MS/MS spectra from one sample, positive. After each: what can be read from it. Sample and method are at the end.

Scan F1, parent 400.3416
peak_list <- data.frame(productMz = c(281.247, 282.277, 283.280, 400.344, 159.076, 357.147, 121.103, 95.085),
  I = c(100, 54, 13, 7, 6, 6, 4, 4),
  ann = c("C18H33O2+ loss of C5H13NO2", "C18H36NO+ loss of C5H10O3", NA, "C23H46NO4+ precursor", NA, NA, NA, NA))
Annotation: Tentative composition C23H46NO4+. A better scan would help confirm this. (p = 0.87). tR 7.6 min.
Candidates for C23H46NO4 [M]+, with the chance of each: 0.27 2-[(3S)-3-acetyloxyhexadecanoyl]oxyethyl-trimethylazanium, CCCCCCCCCCCCCC(CC(=O)OCC[N+](C)(C)C)OC(C)=O; 0.73 other

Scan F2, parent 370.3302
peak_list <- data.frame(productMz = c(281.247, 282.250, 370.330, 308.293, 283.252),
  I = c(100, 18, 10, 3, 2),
  ann = c("C18H33O2+ loss of C4H11NO", NA, "C22H44NO3+ precursor", NA, NA))
Annotation: C22H44NO3+; most likely C22H44NO3 as [M]+. No structure assigned. (p = 0.80). tR 7.8 min.
Candidates for C22H44NO3 [M]+, with the chance of each: 0.19 CCCCCCC=CCCCCCCCC(=O)OCC[N+](C)(C)CCO (in silico); 0.81 other

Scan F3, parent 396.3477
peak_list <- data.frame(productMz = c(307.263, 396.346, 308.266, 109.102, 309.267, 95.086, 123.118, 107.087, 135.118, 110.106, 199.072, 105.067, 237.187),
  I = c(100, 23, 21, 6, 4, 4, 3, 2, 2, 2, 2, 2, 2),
  ann = c("C20H35O2+ loss of C4H11NO", "C24H46NO3+ precursor", NA, "C8H13+", NA, NA, NA, NA, NA, NA, NA, NA, NA))
Annotation: Tentative composition C24H46NO3+. (p = 0.63). tR 8.0 min.
Candidates for C24H46NO3 [M]+, with the chance of each: 0.16 CCCCCC=CCC=CCCCCCCCC(=O)OCC[N+](C)(C)CCO (in silico); 0.84 other

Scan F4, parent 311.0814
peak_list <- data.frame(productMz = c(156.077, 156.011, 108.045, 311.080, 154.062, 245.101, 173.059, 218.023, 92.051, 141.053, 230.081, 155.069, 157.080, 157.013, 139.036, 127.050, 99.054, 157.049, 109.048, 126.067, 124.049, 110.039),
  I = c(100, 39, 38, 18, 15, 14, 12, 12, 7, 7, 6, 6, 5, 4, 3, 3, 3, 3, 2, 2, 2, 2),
  ann = c("C6H10N3O2+ (*Nc1cc(OC)nc(OC)n1)", "C6H6NO2S+ (*S(=O)(=O)c1ccc(N)cc1)", "C6H6NO+", "C12H15N4O4S+ precursor", "C6H8N3O2+ (*Nc1cc(OC)nc(OC)n1)", "C12H13N4O2+ loss of H2O2S", NA, "C6H8N3O4S+ (*S(=O)(=O)Nc1cc(OC)nc(OC)n1)", NA, NA, NA, "C8H11O3+ loss of C4H4N4OS", NA, NA, NA, NA, NA, NA, NA, NA, NA, NA))
Annotation: [M+H]+ of C12H14N4O4S, probably Sulfadimethoxine, COc1cc(NS(=O)(=O)c2ccc(N)cc2)nc(OC)n1. Class: Benzene and substituted derivatives. (p = 0.78). tR 4.7 min.
Candidates for C12H14N4O4S [M+H]+, with the chance of each: 0.78 Sulfadimethoxine, COc1cc(NS(=O)(=O)c2ccc(N)cc2)nc(OC)n1; 0.09 sulphamoprine, COc1cc(OC)nc(NS(=O)(=O)c2ccc(N)cc2)n1; 0.05 Sulfadoxine, COc1ncnc(NS(=O)(=O)c2ccc(N)cc2)c1OC; 0.08 other

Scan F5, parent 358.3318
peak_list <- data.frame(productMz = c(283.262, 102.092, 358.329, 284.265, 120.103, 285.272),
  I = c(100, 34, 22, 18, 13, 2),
  ann = c("C18H35O2+ loss of C3H9NO", "C5H12NO+", "C21H44NO3+ precursor", NA, "C5H14NO2+", NA))
Annotation: Tentative composition C21H44NO3+. A better scan would help confirm this. (p = 0.72). tR 8.2 min.

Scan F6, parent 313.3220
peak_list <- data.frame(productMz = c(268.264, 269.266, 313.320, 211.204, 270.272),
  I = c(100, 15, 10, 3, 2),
  ann = c("C17H34NO+ loss of C2H7N", NA, "C19H41N2O+ precursor", NA, NA))
Annotation: Likely N-[3-(dimethylamino)propyl]tetradecanamide, CCCCCCCCCCCCCC(=O)NCCCN(C)C or a close isomer (C19H40N2O, [M+H]+). Class: Fatty Acyls. (p = 0.81). tR 7.1 min.
Candidates for C19H40N2O [M+H]+, with the chance of each: 0.81 N-[3-(dimethylamino)propyl]tetradecanamide, CCCCCCCCCCCCCC(=O)NCCCN(C)C; 0.19 other

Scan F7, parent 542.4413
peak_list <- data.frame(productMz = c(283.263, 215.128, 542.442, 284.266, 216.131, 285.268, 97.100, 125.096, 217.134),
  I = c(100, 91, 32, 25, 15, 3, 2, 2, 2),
  ann = c("C18H35O2+", "C11H19O4+", "C31H60NO6+ precursor", NA, NA, NA, NA, NA, NA))
Annotation: Tentative composition C31H60NO6+. (p = 0.67). tR 8.8 min.
Candidates for C31H60NO6 [M]+, with the chance of each: 0.15 CCCCCCCCCCCCCCCC(=O)OCC[N+](C)(C)CCOC(=O)CCCCCCCC(=O)O (in silico); 0.85 other

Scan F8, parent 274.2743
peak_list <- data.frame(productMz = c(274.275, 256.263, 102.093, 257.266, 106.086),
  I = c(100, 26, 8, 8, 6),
  ann = c("C16H36NO2+ precursor", "C16H34NO+ loss of H2O", "C5H12NO+ loss of C11H24O", NA, "C4H12NO2+ loss of C12H24"))
Annotation: Tentatively Lauryldiethanolamine, CCCCCCCCCCCCN(CCO)CCO or a related isomer (C16H35NO2, [M+H]+). (p = 0.68). tR 6.2 min.
Candidates, with the chance of each: 0.68 Lauryldiethanolamine, CCCCCCCCCCCCN(CCO)CCO as [M+H]+; 0.03 Palmitic acid, CCCCCCCCCCCCCCCC(=O)O as [M+NH4]+; 0.29 other

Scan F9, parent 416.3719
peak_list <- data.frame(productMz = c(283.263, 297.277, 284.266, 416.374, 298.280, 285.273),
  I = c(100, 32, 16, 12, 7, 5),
  ann = c("C18H35O2+ loss of C6H15NO2", "C19H37O2+ loss of C5H13NO2", NA, "C24H50NO4+ precursor", NA, NA))
Annotation: Tentative composition C24H50NO4+. (p = 0.71). tR 8.6 min.

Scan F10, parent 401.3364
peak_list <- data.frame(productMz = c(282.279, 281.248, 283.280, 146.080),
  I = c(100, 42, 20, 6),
  ann = c("C18H36NO+ loss of C4H9NO3", "C18H33O2+ loss of C4H12N2O2", NA, "C6H12NO3+"))
Annotation: Tentatively CCCCCCCCCCCCCCCC(=O)NCCN(CCO)CC(=O)O or a related isomer (C22H44N2O4, [M+H]+). Class: Carboxylic acids and derivatives. (p = 0.62). tR 7.6 min.
Candidates for C22H44N2O4 [M+H]+, with the chance of each: 0.62 CCCCCCCCCCCCCCCC(=O)NCCN(CCO)CC(=O)O; 0.38 other

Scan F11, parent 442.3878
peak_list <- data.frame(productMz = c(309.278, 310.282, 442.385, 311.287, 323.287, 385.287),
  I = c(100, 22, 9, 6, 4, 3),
  ann = c("C20H37O2+ loss of C6H15NO2", NA, "C26H52NO4+ precursor", NA, NA, NA))
Annotation: Tentative composition C26H52NO4+. A better scan would help confirm this. (p = 0.87). tR 8.8 min.

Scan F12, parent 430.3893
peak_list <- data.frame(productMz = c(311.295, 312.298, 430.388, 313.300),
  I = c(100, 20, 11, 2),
  ann = c("C20H39O2+ loss of C5H13NO2", NA, "C25H52NO4+ precursor", NA))
Annotation: Tentatively bis(2-hydroxyethyl)-methyl-(2-octadecanoyloxyethyl)azanium, CCCCCCCCCCCCCCCCCC(=O)OCC[N+](C)(CCO)CCO or a related isomer (C25H52NO4, [M]+). (p = 0.62). tR 8.8 min.
Candidates, with the chance of each: 0.62 bis(2-hydroxyethyl)-methyl-(2-octadecanoyloxyethyl)azanium, CCCCCCCCCCCCCCCCCC(=O)OCC[N+](C)(CCO)CCO as [M]+; 0.04 2-(2-prop-2-enoxyethoxy)ethyl octadecanoate, C=CCOCCOCCOC(=O)CCCCCCCCCCCCCCCCC as [M+NH4]+; 0.03 2-[2-[2-(methylamino)ethoxy]ethoxy]ethyl octadecanoate, CCCCCCCCCCCCCCCCCC(=O)OCCOCCOCCNC as [M+H]+; 0.31 other

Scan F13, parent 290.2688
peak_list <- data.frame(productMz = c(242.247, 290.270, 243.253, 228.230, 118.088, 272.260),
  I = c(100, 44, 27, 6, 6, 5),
  ann = c("C15H32NO+ loss of CH4O2", "C16H36NO3+ precursor", NA, "C14H30NO+ loss of C2H6O2", NA, "C16H34NO2+ loss of H2O"))
Annotation: C16H36NO3+; most likely C16H35NO3 as [M+H]+. No structure assigned. Class: Organonitrogen compounds. (p = 0.80). tR 6.4 min.
Candidates for C16H35NO3 [M+H]+, with the chance of each: 0.46 N,N-bis(2-hydroxyethyl)dodecan-1-amine oxide, CCCCCCCCCCCC[N+]([O-])(CCO)CCO; 0.54 other

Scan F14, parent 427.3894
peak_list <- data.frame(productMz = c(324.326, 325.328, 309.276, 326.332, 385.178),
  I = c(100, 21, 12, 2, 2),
  ann = c("C21H42NO+ loss of C4H9NO2", NA, "C20H37O2+ loss of C5H14N2O", NA, NA))
Annotation: Tentatively carboxymethyl-dimethyl-[3-(octadecanoylamino)propyl]azanium, CCCCCCCCCCCCCCCCCC(=O)NCCC[N+](C)(C)CC(=O)[O-] or a related isomer (C25H50N2O3, [M+H]+). (p = 0.68). tR 8.5 min.
Candidates for C25H50N2O3 [M+H]+, with the chance of each: 0.68 carboxymethyl-dimethyl-[3-(octadecanoylamino)propyl]azanium, CCCCCCCCCCCCCCCCCC(=O)NCCC[N+](C)(C)CC(=O)[O-]; 0.06 CC(C)CCCCCCCCCCCCCCC(=O)NCCC[N+](C)(C)CC(=O)[O-]; 0.26 other

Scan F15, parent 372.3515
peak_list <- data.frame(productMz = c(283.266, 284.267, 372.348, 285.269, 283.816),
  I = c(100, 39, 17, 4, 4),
  ann = c("C18H35O2+ loss of C4H11NO", NA, "C22H46NO3+ precursor", NA, NA))
Annotation: Tentatively 2-hexadecanoyloxyethyl-(2-hydroxyethyl)-dimethylazanium, CCCCCCCCCCCCCCCC(=O)OCC[N+](C)(C)CCO or a related isomer (C22H46NO3, [M]+). Class: Organonitrogen compounds. (p = 0.63). tR 8.3 min.
Candidates for C22H46NO3 [M]+, with the chance of each: 0.63 2-hexadecanoyloxyethyl-(2-hydroxyethyl)-dimethylazanium, CCCCCCCCCCCCCCCC(=O)OCC[N+](C)(C)CCO; 0.37 other

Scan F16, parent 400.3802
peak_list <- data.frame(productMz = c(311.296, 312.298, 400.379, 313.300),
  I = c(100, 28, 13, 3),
  ann = c("C20H39O2+ loss of C4H11NO", NA, "C24H50NO3+ precursor", NA))
Annotation: Tentatively 2-hydroxyethyl-dimethyl-(2-octadecanoyloxyethyl)azanium, CCCCCCCCCCCCCCCCCC(=O)OCC[N+](C)(C)CCO or a related isomer (C24H50NO3, [M]+). (p = 0.59). tR 9.0 min.
Candidates for C24H50NO3 [M]+, with the chance of each: 0.59 2-hydroxyethyl-dimethyl-(2-octadecanoyloxyethyl)azanium, CCCCCCCCCCCCCCCCCC(=O)OCC[N+](C)(C)CCO; 0.41 other

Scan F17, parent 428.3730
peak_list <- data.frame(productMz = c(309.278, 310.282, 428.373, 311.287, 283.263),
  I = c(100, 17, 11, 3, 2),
  ann = c("C20H37O2+ loss of C5H13NO2", NA, "C25H50NO4+ precursor", NA, NA))
Annotation: Tentatively CCCCCCCCC=CCCCCCCCC(=O)OCC[N+](C)(CCO)CCO or a related isomer (C25H50NO4, [M]+). (p = 0.59). tR 8.2 min.
Candidates for C25H50NO4 [M]+, with the chance of each: 0.59 CCCCCCCCC=CCCCCCCCC(=O)OCC[N+](C)(CCO)CCO; 0.41 other

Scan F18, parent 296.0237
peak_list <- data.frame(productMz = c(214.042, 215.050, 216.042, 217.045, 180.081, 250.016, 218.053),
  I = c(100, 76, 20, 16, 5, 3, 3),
  ann = c("C13H9ClN+ loss of CH3ClO2", NA, NA, NA, "C13H10N+ loss of CH2Cl2O2", NA, NA))
Annotation: [M+H]+ of C14H11Cl2NO2, probably Diclofenac, O=C(O)Cc1ccccc1Nc1c(Cl)cccc1Cl. Class: Benzene and substituted derivatives. (p = 0.89). tR 6.9 min.
Candidates for C14H11Cl2NO2 [M+H]+, with the chance of each: 0.89 Diclofenac, O=C(O)Cc1ccccc1Nc1c(Cl)cccc1Cl; 0.05 2-[3-amino-2-(2,6-dichlorophenyl)phenyl]acetic acid, Nc1cccc(CC(=O)O)c1-c1c(Cl)cccc1Cl; 0.06 other

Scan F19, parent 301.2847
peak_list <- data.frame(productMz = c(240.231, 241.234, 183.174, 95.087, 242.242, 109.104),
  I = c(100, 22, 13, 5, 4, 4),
  ann = c("C15H30NO+ loss of C2H7NO", NA, "C12H23O+ loss of C5H14N2O", "C7H11+", NA, NA))
Annotation: Likely lauramidopropyl dimethylamine oxide, CCCCCCCCCCCC(=O)NCCC[N+](C)(C)[O-] or a close isomer (C17H36N2O2, [M+H]+). Class: Fatty Acyls. (p = 0.76). tR 6.3 min.
Candidates for C17H36N2O2 [M+H]+, with the chance of each: 0.76 lauramidopropyl dimethylamine oxide, CCCCCCCCCCCC(=O)NCCC[N+](C)(C)[O-]; 0.24 other

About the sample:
Study organism: Homo sapiens
Mass spectrometer: maXis
This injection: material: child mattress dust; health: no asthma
Data set: Mattress Dust
